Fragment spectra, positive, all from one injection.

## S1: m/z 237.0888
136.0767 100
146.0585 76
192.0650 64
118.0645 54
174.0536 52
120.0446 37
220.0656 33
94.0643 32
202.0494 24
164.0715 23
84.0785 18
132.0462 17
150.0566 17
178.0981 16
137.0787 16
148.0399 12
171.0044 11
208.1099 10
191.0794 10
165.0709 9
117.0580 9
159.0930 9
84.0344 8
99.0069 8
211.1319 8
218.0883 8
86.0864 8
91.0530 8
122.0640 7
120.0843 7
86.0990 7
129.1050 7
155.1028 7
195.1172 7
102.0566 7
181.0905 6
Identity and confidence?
Probably not a sample metabolite as such: calcium adduct ion, CaC7H19NO5+. (p = 0.56). Eluted at 0.5 min.

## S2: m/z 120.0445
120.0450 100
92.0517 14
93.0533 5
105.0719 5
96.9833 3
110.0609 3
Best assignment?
Composition C7H6NO+; not identified further. This ion alone may not settle the call. Eluted at 1.9 min.

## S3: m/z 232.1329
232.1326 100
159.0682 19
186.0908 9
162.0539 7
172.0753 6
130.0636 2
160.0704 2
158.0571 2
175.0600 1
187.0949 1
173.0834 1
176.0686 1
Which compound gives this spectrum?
[M+H]+ of C14H17NO2; best candidate, uncertain: 1-hydroxy-2-pentylquinolin-4-one, CCCCCc1cc(=O)c2ccccc2n1O. Class: Quinolines and derivatives. (p = 0.59). Eluted at 3.0 min.
Peaks: 232.1326 C14H18NO2+ precursor; 186.0908 C12H12NO+ (loss of C2H6O); 176.0686 C10H10NO2+ (loss of C4H8); 172.0753 C11H10NO+ (loss of C3H8O); 162.0539 C9H8NO2+ (loss of C5H10); 130.0636 C9H8N+ (loss of C5H10O2)
Possible structures for C14H17NO2 [M+H]+ (probability): 1-hydroxy-2-pentylquinolin-4-one, CCCCCc1cc(=O)c2ccccc2n1O 59%; not listed 41%

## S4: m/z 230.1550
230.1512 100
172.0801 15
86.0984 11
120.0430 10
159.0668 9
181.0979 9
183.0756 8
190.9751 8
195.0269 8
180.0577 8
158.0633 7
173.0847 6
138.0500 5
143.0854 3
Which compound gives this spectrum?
Best ion formula, uncertain: C15H20NO+. Eluted at 3.2 min.

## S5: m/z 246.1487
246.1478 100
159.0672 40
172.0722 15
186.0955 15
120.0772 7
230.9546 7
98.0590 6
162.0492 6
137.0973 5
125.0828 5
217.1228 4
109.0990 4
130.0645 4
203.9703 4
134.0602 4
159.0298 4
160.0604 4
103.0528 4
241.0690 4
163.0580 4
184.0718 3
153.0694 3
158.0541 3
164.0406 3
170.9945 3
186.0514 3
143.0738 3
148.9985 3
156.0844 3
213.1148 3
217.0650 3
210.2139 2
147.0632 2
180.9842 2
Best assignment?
Ion C15H20NO2+, likely [M+H]+ of C15H19NO2; structure open. (p = 0.82). Eluted at 3.3 min.
Peaks: 246.1478 C15H20NO2+ precursor; 217.1228 C14H17O2+ (loss of CH3N); 153.0694 C12H9+ (loss of C3H11NO2); 137.0973 C9H13O+ (loss of C6H7NO); 134.0602 C8H8NO+ (loss of C7H12O); 130.0645 C9H8N+ (loss of C6H12O2); 103.0528 C8H7+ (loss of C7H13NO2); 98.0590 C5H8NO+ (loss of C10H12O)

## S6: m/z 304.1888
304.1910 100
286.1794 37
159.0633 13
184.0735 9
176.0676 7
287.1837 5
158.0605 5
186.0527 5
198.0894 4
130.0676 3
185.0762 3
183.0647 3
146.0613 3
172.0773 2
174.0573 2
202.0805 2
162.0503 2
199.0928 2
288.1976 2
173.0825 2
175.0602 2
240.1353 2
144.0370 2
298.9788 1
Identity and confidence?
Best ion formula, uncertain: C18H26NO3+. A better scan would help confirm this. Eluted at 3.5 min.

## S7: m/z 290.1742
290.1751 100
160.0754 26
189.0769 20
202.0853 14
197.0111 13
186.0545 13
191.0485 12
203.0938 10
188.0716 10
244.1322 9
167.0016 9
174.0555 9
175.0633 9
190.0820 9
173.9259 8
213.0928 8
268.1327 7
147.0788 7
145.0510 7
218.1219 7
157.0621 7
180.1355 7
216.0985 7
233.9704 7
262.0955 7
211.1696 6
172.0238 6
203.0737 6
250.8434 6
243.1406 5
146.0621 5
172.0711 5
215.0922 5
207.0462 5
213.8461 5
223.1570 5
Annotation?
Best ion formula, uncertain: C17H24NO3+. Eluted at 3.7 min.

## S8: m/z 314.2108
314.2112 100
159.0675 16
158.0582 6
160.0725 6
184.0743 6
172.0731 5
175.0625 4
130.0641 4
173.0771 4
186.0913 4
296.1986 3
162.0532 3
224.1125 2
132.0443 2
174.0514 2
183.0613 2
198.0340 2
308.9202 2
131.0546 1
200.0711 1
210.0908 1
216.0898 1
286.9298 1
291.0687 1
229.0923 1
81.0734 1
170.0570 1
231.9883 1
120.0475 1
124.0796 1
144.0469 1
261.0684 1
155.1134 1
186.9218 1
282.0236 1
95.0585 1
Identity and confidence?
Tentative formulas, best first: C20H28NO2+ (score 0.90, explains 57%). The first would be C20H27NO2 as [M+H]+. Under C20H28NO2+: main product ions: 296.1986 C20H26NO+, 200.0711 C12H10NO2+, 186.0913 C12H12NO+, 184.0743 C12H10NO+, 162.0532 C9H8NO2+, 158.0582 C10H8NO+, 132.0443 C8H6NO+, 130.0641 C9H8N+. Neutral losses: H2O to 296.1986. Eluted at 4.5 min.

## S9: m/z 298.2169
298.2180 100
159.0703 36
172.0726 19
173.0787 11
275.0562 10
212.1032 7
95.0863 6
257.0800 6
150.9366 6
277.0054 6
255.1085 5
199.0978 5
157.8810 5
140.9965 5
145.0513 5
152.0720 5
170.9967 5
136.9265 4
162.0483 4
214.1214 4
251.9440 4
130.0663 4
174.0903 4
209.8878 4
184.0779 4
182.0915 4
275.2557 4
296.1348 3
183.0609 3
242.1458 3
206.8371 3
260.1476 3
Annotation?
Ion C20H28NO+, likely [M+H]+ of C20H27NO; structure open. Eluted at 4.5 min.

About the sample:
Source given for the study: Escherichia coli
MS platform: maXis 4G
Preparation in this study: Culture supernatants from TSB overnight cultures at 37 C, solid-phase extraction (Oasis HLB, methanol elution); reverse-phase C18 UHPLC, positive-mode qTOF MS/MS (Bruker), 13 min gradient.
Extract: solid-phase extraction, methanol eluate
Material: culture supernatant
Medium: tryptic soy broth
Dataset: AMG Bloom Attack
